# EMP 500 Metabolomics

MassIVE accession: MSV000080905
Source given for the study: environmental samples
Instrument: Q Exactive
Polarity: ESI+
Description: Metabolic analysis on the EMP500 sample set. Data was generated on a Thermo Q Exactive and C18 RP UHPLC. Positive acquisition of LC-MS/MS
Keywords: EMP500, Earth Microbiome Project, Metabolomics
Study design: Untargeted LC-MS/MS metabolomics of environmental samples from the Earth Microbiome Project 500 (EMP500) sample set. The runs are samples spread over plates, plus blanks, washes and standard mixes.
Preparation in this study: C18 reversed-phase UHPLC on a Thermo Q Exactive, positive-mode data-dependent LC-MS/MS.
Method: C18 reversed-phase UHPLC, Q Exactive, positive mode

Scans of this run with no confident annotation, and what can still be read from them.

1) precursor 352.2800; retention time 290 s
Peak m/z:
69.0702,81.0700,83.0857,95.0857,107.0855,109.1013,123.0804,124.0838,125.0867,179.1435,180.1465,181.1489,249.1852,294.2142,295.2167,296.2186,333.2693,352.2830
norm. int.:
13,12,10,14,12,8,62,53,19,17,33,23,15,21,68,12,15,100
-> By mass alone: 123.0804 C8H11O+, 109.1013 C8H13+, 107.0855 C8H11+, 95.0857 C7H11+, 83.0857 C6H11+, 81.0700 C6H9+, 69.0702 C5H9+.

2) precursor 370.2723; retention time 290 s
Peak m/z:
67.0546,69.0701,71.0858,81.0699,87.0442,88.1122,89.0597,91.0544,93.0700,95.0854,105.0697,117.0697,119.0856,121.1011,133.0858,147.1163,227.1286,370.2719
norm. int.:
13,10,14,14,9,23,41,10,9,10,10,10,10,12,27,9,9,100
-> By mass alone: 147.1163 C11H15+, 121.1011 C9H13+, 119.0856 C9H11+, 117.0697 C9H9+, 105.0697 C8H9+, 95.0854 C7H11+, 93.0700 C7H9+, 91.0544 C7H7+, 89.0597 C4H9O2+, 88.1122 C5H14N+, 87.0442 C4H7O2+, 81.0699 C6H9+, 71.0858 C5H11+, 69.0701 C5H9+, 67.0546 C5H7+. Often a marker: 91.0544 (benzyl or tropylium), 89.0597 (polyethylene glycol unit); isomers are possible.

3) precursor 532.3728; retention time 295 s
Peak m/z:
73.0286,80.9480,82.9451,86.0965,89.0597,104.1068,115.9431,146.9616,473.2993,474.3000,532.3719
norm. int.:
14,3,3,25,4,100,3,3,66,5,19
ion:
C3H5O2+,-,-,C5H12N+,-,C5H14NO+,-,-,C23H47NaO6P+ (loss of C3H9N),-,C26H56NNaO6P+ (precursor)
-> Likely the lipid LPC O-18:0 (C26H56NO6P, [M+Na]+). (p = 0.83)

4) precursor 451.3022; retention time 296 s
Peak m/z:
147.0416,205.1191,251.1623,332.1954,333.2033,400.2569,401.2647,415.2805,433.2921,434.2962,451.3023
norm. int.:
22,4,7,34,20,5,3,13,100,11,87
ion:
C7H8NaO2+,-,C13H24NaO3+,-,C18H30NaO4+ (loss of C6H14O2),-,-,-,C24H42NaO5+ (loss of H2O),-,C24H44NaO6+ (precursor)
-> C24H44NaO6+; most likely C24H44O6 as [M+Na]+. No structure assigned. (p = 0.81)

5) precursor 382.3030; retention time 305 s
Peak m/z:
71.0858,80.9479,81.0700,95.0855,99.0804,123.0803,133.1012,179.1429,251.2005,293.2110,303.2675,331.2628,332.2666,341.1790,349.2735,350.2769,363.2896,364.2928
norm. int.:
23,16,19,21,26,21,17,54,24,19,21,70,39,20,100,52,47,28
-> Losses from the precursor: H2O to 364.2928, CH4O to 350.2769. By mass alone: 133.1012 C10H13+, 123.0803 C8H11O+, 99.0804 C6H11O+, 95.0855 C7H11+, 81.0700 C6H9+, 71.0858 C5H11+.

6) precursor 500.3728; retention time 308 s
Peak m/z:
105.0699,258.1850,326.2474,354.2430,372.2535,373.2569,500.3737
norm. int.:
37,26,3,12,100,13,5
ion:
C8H9+,C17H24NO+,-,C23H32NO2+ (loss of C8H18O2),C23H34NO3+ (loss of C8H16O),-,C31H50NO4+ (precursor)
-> Tentative composition C31H50NO4+. (p = 0.71)

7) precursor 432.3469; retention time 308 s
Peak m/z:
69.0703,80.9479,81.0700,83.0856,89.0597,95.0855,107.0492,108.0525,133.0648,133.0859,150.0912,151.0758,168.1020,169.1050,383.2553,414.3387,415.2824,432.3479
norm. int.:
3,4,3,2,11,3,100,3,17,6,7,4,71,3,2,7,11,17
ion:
-,-,-,-,-,-,C7H7O+,-,C9H9O+,-,C9H12NO+,-,C9H14NO2+,-,-,C27H44NO2+ (loss of H2O),-,C27H46NO3+ (precursor)
-> [M+H]+ of C27H45NO3; a weak lead is CCCCCCCCC=CCCCCCCCC(=O)NC(CO)Cc1ccc(O)cc1 or something close to it. (p = 0.68).
Structure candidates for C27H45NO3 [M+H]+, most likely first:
  68% CCCCCCCCC=CCCCCCCCC(=O)NC(CO)Cc1ccc(O)cc1
  32% not listed

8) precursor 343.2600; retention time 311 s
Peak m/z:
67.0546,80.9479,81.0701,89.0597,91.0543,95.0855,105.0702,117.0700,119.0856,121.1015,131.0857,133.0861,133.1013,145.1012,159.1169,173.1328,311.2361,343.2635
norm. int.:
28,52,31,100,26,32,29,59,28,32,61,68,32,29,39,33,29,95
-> By mass alone: 133.1013 C10H13+, 133.0861 C6H13O3+, 131.0857 C10H11+, 121.1015 C9H13+, 119.0856 C9H11+, 117.0700 C9H9+, 105.0702 C8H9+, 95.0855 C7H11+, 91.0543 C7H7+, 89.0597 C4H9O2+, 81.0701 C6H9+, 67.0546 C5H7+. Often a marker: 133.0861 (polyethylene glycol unit), 91.0543 (benzyl or tropylium), 89.0597 (polyethylene glycol unit); isomers are possible. Candidate ion formulas, none certain: C18H35N2O4+ (score 0.08, explains 86%).

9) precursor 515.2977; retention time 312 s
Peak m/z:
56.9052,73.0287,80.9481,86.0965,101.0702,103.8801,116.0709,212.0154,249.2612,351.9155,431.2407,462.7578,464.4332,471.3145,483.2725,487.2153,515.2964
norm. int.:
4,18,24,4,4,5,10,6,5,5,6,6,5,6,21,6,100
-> Losses from the precursor: CH4O to 483.2725. By mass alone: 116.0709 C5H10NO2+, 101.0702 C4H9N2O+, 86.0965 C5H12N+, 73.0287 C3H5O2+. Often a marker: 86.0965 (leucine or isoleucine immonium); isomers are possible.

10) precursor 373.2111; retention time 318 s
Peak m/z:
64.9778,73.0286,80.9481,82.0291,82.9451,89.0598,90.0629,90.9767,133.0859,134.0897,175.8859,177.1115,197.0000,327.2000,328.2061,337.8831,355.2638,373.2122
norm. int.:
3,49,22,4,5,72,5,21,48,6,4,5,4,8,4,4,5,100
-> By mass alone: 133.0859 C6H13O3+, 89.0598 C4H9O2+, 82.0291 C4H4NO+, 73.0286 C3H5O2+. Often a marker: 133.0859 (polyethylene glycol unit), 89.0598 (polyethylene glycol unit); isomers are possible.

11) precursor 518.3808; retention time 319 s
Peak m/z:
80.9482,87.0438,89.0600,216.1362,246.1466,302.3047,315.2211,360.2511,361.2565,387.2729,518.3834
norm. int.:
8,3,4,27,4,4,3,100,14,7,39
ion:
-,-,-,C12H19NNaO+,C13H21NNaO2+,-,-,C20H35NNaO3+ (loss of C9H18O2),-,-,C29H53NNaO5+ (precursor)
-> Tentative composition C29H53NNaO5+. (p = 0.65)

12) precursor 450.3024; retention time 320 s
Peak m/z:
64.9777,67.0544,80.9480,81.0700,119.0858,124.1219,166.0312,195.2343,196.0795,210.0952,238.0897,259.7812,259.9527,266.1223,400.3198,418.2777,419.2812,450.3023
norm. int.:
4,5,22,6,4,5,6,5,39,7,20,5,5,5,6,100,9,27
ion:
-,C5H7+,-,C6H9+,-,-,C8H8NOS+,-,C10H14NOS+,C11H16NOS+,C12H16NO2S+,-,-,-,C26H42NO2+ (loss of H2OS),C25H40NO2S+ (loss of CH4O),-,C26H44NO3S+ (precursor)
-> Tentative composition C26H44NO3S+. (p = 0.70).
Structure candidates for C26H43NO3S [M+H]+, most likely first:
  13% CCCCCCCCCCC(=O)Nc1sc2c(c1C(=O)OC)CCC(C(C)(C)CC)C2
  8% CCCCCCCCCCCC(=O)Nc1sc2c(c1C(=O)OC)CCC(C(C)(C)C)C2
  79% not listed

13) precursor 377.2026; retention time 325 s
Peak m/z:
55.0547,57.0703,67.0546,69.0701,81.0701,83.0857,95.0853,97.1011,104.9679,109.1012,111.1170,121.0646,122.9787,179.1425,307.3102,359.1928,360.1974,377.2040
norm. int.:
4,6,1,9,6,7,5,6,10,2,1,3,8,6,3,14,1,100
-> Losses from the precursor: H2O to 359.1928. By mass alone: 111.1170 C8H15+, 109.1012 C8H13+, 97.1011 C7H13+, 95.0853 C7H11+, 83.0857 C6H11+, 81.0701 C6H9+, 69.0701 C5H9+, 67.0546 C5H7+, 57.0703 C4H9+, 55.0547 C4H7+.

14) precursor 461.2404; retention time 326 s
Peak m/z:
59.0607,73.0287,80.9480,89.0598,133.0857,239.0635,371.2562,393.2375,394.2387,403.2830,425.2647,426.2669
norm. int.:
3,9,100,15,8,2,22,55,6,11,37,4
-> Losses from the precursor: HCl to 425.2647. By mass alone: 89.0598 C4H9O2+, 73.0287 C3H5O2+.

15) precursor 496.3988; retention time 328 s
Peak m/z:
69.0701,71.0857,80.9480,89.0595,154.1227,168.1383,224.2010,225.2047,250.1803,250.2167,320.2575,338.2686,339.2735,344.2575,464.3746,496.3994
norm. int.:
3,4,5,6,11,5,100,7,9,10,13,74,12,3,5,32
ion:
-,C5H11+,-,-,C9H16NO+,C10H18NO+,C14H26NO+,-,C15H24NO2+,C16H28NO+,C20H34NO2+ (loss of C9H20O3),C20H36NO3+ (loss of C9H18O2),-,-,C28H50NO4+ (loss of CH4O),C29H54NO5+ (precursor)
-> Tentative composition C29H54NO5+. (p = 0.81)

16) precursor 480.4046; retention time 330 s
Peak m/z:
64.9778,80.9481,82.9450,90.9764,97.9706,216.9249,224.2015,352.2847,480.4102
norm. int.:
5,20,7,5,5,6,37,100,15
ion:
-,-,-,-,-,-,C14H26NO+,C21H38NO3+ (loss of C8H16O),C29H54NO4+ (precursor)
-> Tentative composition C29H54NO4+. (p = 0.71)

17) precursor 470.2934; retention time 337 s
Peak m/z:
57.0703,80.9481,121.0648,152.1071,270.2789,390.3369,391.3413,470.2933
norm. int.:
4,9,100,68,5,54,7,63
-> Losses from the precursor: SO3 to 390.3369. Candidate ion formulas, none certain: C25H44NO5S+ (score 0.70, explains 73%). If right, neutral C25H43NO5S, [M+H]+. If C25H44NO5S+: assigned ions: 390.3369 C25H44NO2+, 270.2789 C17H36NO+, 152.1071 C9H14NO+, 121.0648 C8H9O+, 57.0703 C4H9+.

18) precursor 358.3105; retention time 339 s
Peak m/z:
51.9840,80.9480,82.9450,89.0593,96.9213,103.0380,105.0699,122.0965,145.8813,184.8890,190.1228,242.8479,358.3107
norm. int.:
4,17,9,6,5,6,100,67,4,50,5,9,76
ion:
-,-,-,-,-,-,C8H9+,C8H12N+,-,-,C12H16NO+ (loss of C12H24),-,C24H40NO+ (precursor)
-> Tentative composition C24H40NO+. This ion alone may not settle the call. (p = 0.78)

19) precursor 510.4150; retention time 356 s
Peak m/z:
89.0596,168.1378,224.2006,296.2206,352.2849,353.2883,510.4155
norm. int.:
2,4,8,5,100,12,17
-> Candidate ion formulas, none certain: C30H56NO5+ (score 0.86, explains 82%). If C30H56NO5+: peaks explained: 352.2849 C21H38NO3+, 296.2206 C17H30NO3+, 224.2006 C14H26NO+.

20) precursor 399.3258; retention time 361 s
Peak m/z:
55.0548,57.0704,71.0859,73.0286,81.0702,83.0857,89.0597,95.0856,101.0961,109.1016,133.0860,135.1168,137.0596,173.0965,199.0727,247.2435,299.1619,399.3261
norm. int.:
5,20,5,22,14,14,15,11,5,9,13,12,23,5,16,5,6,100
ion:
C4H7+,C4H9+,C5H11+,C3H5O2+,C6H9+,C6H11+,-,C7H11+,C6H13O+,C8H13+,-,C10H15+,C8H9O2+,C12H13O+,-,-,-,C27H43O2+ (precursor)
-> Tentative composition C27H43O2+. (p = 0.84).
Structure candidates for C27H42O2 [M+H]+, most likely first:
  14% CC(C)CCCC(C)C1CCC2C3CCC45OC4C(=O)C=CC5(C)C3CCC12C
  9% CC(C)CCCC(C)C1CCC2C3CC=C4CC(=O)C(=O)CC4(C)C3CCC12C
  8% 7-Oxo-cholestenone, CC(C)CCCC(C)C1CCC2C3C(=O)C=C4CC(=O)CCC4(C)C3CCC12C
  8% CC(C)CCCC(C)C1CCC2C3CC=C4C(=O)C(=O)CCC4(C)C3CCC12C
  7% CC(C)CCCC(C)C1CCC2C3CCC4=CC(=O)C(O)=CC4(C)C3CCC12C
  54% not listed

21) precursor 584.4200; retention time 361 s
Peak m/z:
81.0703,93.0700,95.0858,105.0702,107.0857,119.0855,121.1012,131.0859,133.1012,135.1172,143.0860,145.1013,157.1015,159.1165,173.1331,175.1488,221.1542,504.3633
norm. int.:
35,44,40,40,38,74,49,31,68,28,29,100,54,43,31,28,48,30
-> By mass alone: 173.1331 C13H17+, 159.1165 C12H15+, 157.1015 C12H13+, 145.1013 C11H13+, 143.0860 C11H11+, 135.1172 C10H15+, 133.1012 C10H13+, 131.0859 C10H11+, 121.1012 C9H13+, 119.0855 C9H11+, 107.0857 C8H11+, 105.0702 C8H9+, 95.0858 C7H11+, 93.0700 C7H9+, 81.0703 C6H9+. Candidate ion formulas, none certain: C38H54N3O2+ (score 0.23, explains 100%).

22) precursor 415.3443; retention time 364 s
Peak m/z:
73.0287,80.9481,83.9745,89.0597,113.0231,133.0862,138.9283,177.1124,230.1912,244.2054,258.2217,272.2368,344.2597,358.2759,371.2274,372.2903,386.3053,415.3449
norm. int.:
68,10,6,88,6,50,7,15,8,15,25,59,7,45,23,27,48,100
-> By mass alone: 133.0862 C6H13O3+, 113.0231 C5H5O3+, 89.0597 C4H9O2+, 73.0287 C3H5O2+. Often a marker: 133.0862 (polyethylene glycol unit), 89.0597 (polyethylene glycol unit); isomers are possible.

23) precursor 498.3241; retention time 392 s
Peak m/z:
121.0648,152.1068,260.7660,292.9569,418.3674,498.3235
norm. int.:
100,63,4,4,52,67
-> Losses from the precursor: SO3 to 418.3674. Candidate ion formulas, none certain: C27H48NO5S+ (score 0.77, explains 86%). If right, neutral C27H47NO5S, [M+H]+. If C27H48NO5S+: fragment formulas: 418.3674 C27H48NO2+, 152.1068 C9H14NO+, 121.0648 C8H9O+.

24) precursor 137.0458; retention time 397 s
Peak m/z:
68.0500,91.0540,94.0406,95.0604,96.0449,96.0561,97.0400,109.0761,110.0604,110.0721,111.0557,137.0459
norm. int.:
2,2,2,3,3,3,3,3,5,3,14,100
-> Tentative composition C5H5N4O+.

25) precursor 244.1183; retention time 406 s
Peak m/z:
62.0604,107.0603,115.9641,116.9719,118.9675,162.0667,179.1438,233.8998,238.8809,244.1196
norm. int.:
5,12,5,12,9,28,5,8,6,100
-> By mass alone: 107.0603 C6H7N2+, 62.0604 C2H8NO+.
